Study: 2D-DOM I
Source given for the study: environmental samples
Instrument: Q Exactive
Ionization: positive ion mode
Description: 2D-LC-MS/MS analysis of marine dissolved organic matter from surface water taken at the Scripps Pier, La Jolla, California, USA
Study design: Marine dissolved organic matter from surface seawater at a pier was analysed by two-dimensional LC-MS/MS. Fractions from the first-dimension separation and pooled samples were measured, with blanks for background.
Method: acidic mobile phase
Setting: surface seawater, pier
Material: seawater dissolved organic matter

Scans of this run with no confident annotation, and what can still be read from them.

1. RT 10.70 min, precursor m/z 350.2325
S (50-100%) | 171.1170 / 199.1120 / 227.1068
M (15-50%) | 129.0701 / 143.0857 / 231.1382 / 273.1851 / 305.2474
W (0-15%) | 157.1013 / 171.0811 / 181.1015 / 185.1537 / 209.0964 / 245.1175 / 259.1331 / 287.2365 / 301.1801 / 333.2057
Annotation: Likely formula C20H28O4 ([M+NH4]+, ion C20H32NO4+). Confidence 0.98.
Peak formulas, by exact mass: 333.2057 C20H29O4+ (loss of NH3); 301.1801 C19H25O3+ (loss of CH7NO); 273.1851 C18H25O2+ (loss of C2H7NO2); 231.1382 C15H19O2+; 185.1537 C11H21O2+; 181.1015 C14H13+; 171.1170 C13H15+; 171.0811 C12H11O+; 157.1013 C12H13+; 143.0857 C11H11+; 129.0701 C10H9+

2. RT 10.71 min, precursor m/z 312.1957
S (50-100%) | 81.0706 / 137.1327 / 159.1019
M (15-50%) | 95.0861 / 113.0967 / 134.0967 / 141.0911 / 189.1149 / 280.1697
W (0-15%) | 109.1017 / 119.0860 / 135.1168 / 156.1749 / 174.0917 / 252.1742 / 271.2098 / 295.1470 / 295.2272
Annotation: Best ion formula, uncertain: C20H26NO2+. This scan alone may not settle the call. Confidence 0.81.
Peak formulas, by exact mass: 280.1697 C19H22NO+ (loss of CH4O); 252.1742 C18H22N+ (loss of C2H4O2); 189.1149 C12H15NO+•; 174.0917 C11H12NO+; 141.0911 C8H13O2+; 137.1327 C10H17+; 134.0967 C9H12N+; 119.0860 C9H11+; 113.0967 C7H13O+; 109.1017 C8H13+; 95.0861 C7H11+; 81.0706 C6H9+

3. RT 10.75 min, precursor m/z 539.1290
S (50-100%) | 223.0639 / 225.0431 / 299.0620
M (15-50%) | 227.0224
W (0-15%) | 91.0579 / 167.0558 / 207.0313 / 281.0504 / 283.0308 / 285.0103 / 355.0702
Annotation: Reads as siloxane background ion. Confidence 0.95.

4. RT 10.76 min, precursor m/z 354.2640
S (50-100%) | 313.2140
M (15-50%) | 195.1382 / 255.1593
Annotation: Likely formula C20H32O4 ([M+NH4]+, ion C20H36NO4+). Much of the strong signal is not assigned to this ion.

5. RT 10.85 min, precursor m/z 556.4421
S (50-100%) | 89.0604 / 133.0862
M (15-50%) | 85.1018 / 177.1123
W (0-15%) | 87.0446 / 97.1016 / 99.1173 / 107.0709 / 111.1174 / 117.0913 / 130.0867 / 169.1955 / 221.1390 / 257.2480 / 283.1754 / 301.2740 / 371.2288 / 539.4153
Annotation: [M+NH4]+ of C28H58O9; a weak lead is Octaethylene glycol monododecyl ether, CCCCCCCCCCCCOCCOCCOCCOCCOCCOCCOCCOCCO or something close to it. Likely class: Organooxygen compounds. Confidence 0.58.
Chance of each structure for C28H58O9 [M+NH4]+: 58% Octaethylene glycol monododecyl ether, CCCCCCCCCCCCOCCOCCOCCOCCOCCOCCOCCOCCO; 42% something else
Peak formulas, by exact mass: 539.4153 C28H59O9+ (loss of NH3); 371.2288 C16H35O9+; 301.2740 C18H37O3+; 257.2480 C16H33O2+; 177.1123 C8H17O4+; 133.0862 C6H13O3+; 117.0913 C6H13O2+; 97.1016 C7H13+; 89.0604 C4H9O2+; 87.0446 C4H7O2+; 85.1018 C6H13+

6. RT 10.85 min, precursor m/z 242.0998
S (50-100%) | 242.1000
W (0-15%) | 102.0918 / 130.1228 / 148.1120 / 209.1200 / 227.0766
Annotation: Best ion formula, uncertain: C15H16NS+. Confidence 0.57.
Peak formulas, by exact mass: 242.1000 C15H16NS+ precursor; 227.0766 C14H13NS+•; 209.1200 C15H15N+•

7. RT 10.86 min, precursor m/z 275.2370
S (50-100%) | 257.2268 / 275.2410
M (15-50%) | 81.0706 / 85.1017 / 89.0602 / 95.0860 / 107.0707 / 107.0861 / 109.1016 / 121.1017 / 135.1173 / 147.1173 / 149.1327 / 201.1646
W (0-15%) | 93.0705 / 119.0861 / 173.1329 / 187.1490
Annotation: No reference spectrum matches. Formula: undetermined. Neutral losses: H2O to 257.2268. Low-mass fragments fit 173.1329 C13H17+, 149.1327 C11H17+, 147.1173 C11H15+, 135.1173 C10H15+, 121.1017 C9H13+, 119.0861 C9H11+, 109.1016 C8H13+, 107.0861 C8H11+, 95.0860 C7H11+, 93.0705 C7H9+, 85.1017 C6H13+.

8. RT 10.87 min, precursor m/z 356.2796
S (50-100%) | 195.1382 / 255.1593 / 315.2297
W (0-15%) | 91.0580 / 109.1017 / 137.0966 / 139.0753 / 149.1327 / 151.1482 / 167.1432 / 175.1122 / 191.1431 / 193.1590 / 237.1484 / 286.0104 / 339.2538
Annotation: Likely formula C20H34O4 ([M+NH4]+, ion C20H38NO4+). Confidence 0.87.
Peak formulas, by exact mass: 255.1593 C14H23O4+; 195.1382 C12H19O2+; 175.1122 C12H15O+; 149.1327 C11H17+; 109.1017 C8H13+

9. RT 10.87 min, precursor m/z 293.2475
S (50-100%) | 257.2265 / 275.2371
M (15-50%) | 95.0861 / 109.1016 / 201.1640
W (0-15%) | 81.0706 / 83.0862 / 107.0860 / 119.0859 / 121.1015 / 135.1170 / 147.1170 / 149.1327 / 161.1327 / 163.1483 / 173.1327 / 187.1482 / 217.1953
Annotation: Likely formula C19H32O2 ([M+H]+, ion C19H33O2+). Confidence 0.85.
Peak formulas, by exact mass: 275.2371 C19H31O+ (loss of H2O); 257.2265 C19H29+ (loss of 2 H2O); 217.1953 C16H25+ (loss of C3H8O2); 163.1483 C12H19+; 161.1327 C12H17+; 149.1327 C11H17+; 147.1170 C11H15+; 135.1170 C10H15+; 121.1015 C9H13+; 119.0859 C9H11+; 109.1016 C8H13+; 107.0860 C8H11+; 95.0861 C7H11+; 83.0862 C6H11+; 81.0706 C6H9+

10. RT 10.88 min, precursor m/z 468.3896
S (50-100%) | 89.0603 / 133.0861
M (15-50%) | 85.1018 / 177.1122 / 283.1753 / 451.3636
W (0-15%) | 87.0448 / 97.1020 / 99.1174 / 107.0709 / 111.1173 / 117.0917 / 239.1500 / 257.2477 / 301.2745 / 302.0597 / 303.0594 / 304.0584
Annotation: Likely formula C24H50O7 ([M+NH4]+, ion C24H54NO7+). Likely class: Organooxygen compounds. Confidence 0.81.
Chance of each structure for C24H50O7 [M+NH4]+: 38% Hexaethylene glycol monododecyl ether, CCCCCCCCCCCCOCCOCCOCCOCCOCCOCCO; 5% CCCCCCCCCCC(C)OCCOCCOCCOCCOCCOCCO (in silico); 57% something else
Peak formulas, by exact mass: 451.3636 C24H51O7+ (loss of NH3); 283.1753 C12H27O7+; 257.2477 C16H33O2+; 85.1018 C6H13+

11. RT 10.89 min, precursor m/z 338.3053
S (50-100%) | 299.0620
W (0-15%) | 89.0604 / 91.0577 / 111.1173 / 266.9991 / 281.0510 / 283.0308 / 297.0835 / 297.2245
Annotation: Reads as siloxane background ion. Confidence 0.95.

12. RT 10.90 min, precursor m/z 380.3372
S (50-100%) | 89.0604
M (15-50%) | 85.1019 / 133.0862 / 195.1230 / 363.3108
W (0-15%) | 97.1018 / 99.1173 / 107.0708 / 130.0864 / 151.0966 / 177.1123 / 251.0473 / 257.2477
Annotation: Likely 3,6,9,12-Tetraoxatetracosan-1-ol, CCCCCCCCCCCCOCCOCCOCCOCCO or a close isomer (C20H42O5, [M+NH4]+). Likely class: Organooxygen compounds. Confidence 0.83.
Chance of each structure for C20H42O5 [M+NH4]+: 83% 3,6,9,12-Tetraoxatetracosan-1-ol, CCCCCCCCCCCCOCCOCCOCCOCCO; 6% 2-[2-[2-[2-(3-methylundecoxy)ethoxy]ethoxy]ethoxy]ethanol, CCCCCCCCC(C)CCOCCOCCOCCOCCO; 11% something else
Peak formulas, by exact mass: 363.3108 C20H43O5+ (loss of NH3); 195.1230 C8H19O5+; 151.0966 C6H15O4+; 107.0708 C4H11O3+; 85.1019 C6H13+

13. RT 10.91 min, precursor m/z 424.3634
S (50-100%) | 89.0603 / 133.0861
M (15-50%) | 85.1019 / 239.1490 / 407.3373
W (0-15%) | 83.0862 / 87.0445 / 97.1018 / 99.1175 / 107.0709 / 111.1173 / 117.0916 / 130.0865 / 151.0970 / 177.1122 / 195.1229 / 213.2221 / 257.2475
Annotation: Likely Laureth-5, CCCCCCCCCCCCOCCOCCOCCOCCOCCO or a close isomer (C22H46O6, [M+NH4]+). Likely class: Organooxygen compounds. Confidence 0.82.
Chance of each structure for C22H46O6 [M+NH4]+: 82% Laureth-5, CCCCCCCCCCCCOCCOCCOCCOCCOCCO; 18% something else
Peak formulas, by exact mass: 407.3373 C22H47O6+ (loss of NH3); 239.1490 C10H23O6+; 151.0970 C6H15O4+; 107.0709 C4H11O3+; 85.1019 C6H13+

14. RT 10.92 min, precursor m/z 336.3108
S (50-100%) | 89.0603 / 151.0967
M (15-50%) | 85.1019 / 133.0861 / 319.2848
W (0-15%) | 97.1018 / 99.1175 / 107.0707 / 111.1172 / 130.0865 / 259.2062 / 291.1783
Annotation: Likely Triethylene Glycol Monododecyl Ether, CCCCCCCCCCCCOCCOCCOCCO or a close isomer (C18H38O4, [M+NH4]+). Likely class: Organooxygen compounds. Confidence 0.72.
Chance of each structure for C18H38O4 [M+NH4]+: 72% Triethylene Glycol Monododecyl Ether, CCCCCCCCCCCCOCCOCCOCCO; 6% 2-[2-[2-(10-methylundecoxy)ethoxy]ethoxy]ethanol, CC(C)CCCCCCCCCOCCOCCOCCO; 5% 2-[2-[2-(3-methylundecoxy)ethoxy]ethoxy]ethanol, CCCCCCCCC(C)CCOCCOCCOCCO; 4% 2-[2-[2-(9-methylundecoxy)ethoxy]ethoxy]ethanol, CCC(C)CCCCCCCCOCCOCCOCCO; 3% 2-[2-[2-(5-methylundecoxy)ethoxy]ethoxy]ethanol, CCCCCCC(C)CCCCOCCOCCOCCO; 10% something else
Peak formulas, by exact mass: 319.2848 C18H39O4+ (loss of NH3); 151.0967 C6H15O4+; 107.0707 C4H11O3+; 85.1019 C6H13+

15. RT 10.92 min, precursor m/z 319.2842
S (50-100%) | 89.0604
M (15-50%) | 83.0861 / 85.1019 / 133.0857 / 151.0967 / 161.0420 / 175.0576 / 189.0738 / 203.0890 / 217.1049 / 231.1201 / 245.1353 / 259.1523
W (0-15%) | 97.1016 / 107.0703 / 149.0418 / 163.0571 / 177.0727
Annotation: Likely formula C18H38O4 ([M+H]+, ion C18H39O4+).

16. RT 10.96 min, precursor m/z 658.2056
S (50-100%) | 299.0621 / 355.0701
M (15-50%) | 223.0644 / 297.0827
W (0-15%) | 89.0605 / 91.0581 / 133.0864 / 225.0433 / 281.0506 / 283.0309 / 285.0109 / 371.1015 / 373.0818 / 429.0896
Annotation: Reads as siloxane background ion. Confidence 0.95.

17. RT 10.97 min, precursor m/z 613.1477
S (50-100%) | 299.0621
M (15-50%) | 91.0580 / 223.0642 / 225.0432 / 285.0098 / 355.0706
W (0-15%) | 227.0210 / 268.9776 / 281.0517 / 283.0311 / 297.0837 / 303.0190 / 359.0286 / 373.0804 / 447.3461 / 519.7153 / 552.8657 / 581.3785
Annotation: Reads as siloxane background ion. Confidence 0.95.

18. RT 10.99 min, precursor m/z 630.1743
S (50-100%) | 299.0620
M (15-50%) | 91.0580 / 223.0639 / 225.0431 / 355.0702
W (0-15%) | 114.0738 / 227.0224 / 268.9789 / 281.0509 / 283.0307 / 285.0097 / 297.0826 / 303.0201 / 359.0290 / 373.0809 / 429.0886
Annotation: Reads as siloxane background ion. Confidence 0.95.

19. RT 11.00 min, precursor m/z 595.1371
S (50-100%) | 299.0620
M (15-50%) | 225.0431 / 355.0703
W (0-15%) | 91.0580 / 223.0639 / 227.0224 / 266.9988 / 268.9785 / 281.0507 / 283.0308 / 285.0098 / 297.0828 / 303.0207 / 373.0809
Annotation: Reads as siloxane background ion. Confidence 0.95.

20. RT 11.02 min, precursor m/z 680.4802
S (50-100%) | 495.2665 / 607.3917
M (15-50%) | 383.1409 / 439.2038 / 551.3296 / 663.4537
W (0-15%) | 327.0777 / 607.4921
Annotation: Likely Tris(2,4-di-tert-butylphenyl)phosphate, CC(C)(C)c1ccc(OP(=O)(Oc2ccc(C(C)(C)C)cc2C(C)(C)C)Oc2ccc(C(C)(C)C)cc2C(C)(C)C)c(C(C)(C)C)c1 (C42H63O4P, [M+NH4]+). Likely class: Organic phosphoric acids and derivatives. Confidence 0.84.
Chance of each structure for C42H63O4P [M+NH4]+: 84% Tris(2,4-di-tert-butylphenyl)phosphate, CC(C)(C)c1ccc(OP(=O)(Oc2ccc(C(C)(C)C)cc2C(C)(C)C)Oc2ccc(C(C)(C)C)cc2C(C)(C)C)c(C(C)(C)C)c1; 16% something else
Peak formulas, by exact mass: 663.4537 C42H64O4P+ (loss of NH3); 607.3917 C38H56O4P+ (loss of C4H11N); 551.3296 C34H48O4P+; 495.2665 C30H40O4P+; 439.2038 C26H32O4P+; 383.1409 C22H24O4P+; 327.0777 C18H16O4P+

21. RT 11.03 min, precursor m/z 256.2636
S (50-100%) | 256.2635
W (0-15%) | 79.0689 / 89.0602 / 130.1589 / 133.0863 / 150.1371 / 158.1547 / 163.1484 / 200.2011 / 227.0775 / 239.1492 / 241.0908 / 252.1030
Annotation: Likely formula C16H33NO ([M+H]+, ion C16H34NO+).

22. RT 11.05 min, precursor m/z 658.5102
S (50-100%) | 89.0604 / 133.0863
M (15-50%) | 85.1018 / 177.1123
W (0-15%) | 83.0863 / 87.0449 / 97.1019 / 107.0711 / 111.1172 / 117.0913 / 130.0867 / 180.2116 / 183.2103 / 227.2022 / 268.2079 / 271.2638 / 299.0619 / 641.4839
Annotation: [M+NH4]+ of C33H68O11; a weak lead is C13-Alcohol-10-ethoxylate, CCCCCCCCCCCCCOCCOCCOCCOCCOCCOCCOCCOCCOCCOCCO or something close to it. Likely class: Organooxygen compounds. Confidence 0.52.
Chance of each structure for C33H68O11 [M+NH4]+: 41% C13-Alcohol-10-ethoxylate, CCCCCCCCCCCCCOCCOCCOCCOCCOCCOCCOCCOCCOCCOCCO; 5% CC(C)CCCCCCCCCCOCCOCCOCCOCCOCCOCCOCCOCCOCCOCCO; 54% something else
Peak formulas, by exact mass: 641.4839 C33H69O11+ (loss of NH3); 271.2638 C17H35O2+; 177.1123 C8H17O4+; 133.0863 C6H13O3+; 117.0913 C6H13O2+; 111.1172 C8H15+; 89.0604 C4H9O2+; 87.0449 C4H7O2+; 85.1018 C6H13+

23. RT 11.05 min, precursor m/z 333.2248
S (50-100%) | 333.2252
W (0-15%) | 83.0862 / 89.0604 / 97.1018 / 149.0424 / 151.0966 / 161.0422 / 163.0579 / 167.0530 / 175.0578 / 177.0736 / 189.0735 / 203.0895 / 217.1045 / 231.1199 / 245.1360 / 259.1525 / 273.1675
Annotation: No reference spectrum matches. Formula: undetermined. Low-mass fragments fit 151.0966 C6H15O4+, 97.1018 C7H13+.

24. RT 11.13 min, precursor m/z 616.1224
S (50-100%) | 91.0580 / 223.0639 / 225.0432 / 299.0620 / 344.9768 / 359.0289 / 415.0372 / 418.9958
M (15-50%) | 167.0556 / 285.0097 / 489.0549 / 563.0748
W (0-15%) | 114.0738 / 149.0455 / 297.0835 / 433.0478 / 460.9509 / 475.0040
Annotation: Reads as siloxane background ion. Confidence 0.95.

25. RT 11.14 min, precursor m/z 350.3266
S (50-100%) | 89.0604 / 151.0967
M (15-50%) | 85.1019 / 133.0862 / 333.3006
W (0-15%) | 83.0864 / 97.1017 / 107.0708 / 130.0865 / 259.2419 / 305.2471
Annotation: [M+NH4]+ of C19H40O4; a weak lead is 2-[2-(2-tridecoxyethoxy)ethoxy]ethanol, CCCCCCCCCCCCCOCCOCCOCCO or something close to it. Likely class: Organooxygen compounds. Confidence 0.56.
Chance of each structure for C19H40O4 [M+NH4]+: 56% 2-[2-(2-tridecoxyethoxy)ethoxy]ethanol, CCCCCCCCCCCCCOCCOCCOCCO; 44% something else
Peak formulas, by exact mass: 333.3006 C19H41O4+ (loss of NH3); 151.0967 C6H15O4+; 107.0708 C4H11O3+; 85.1019 C6H13+
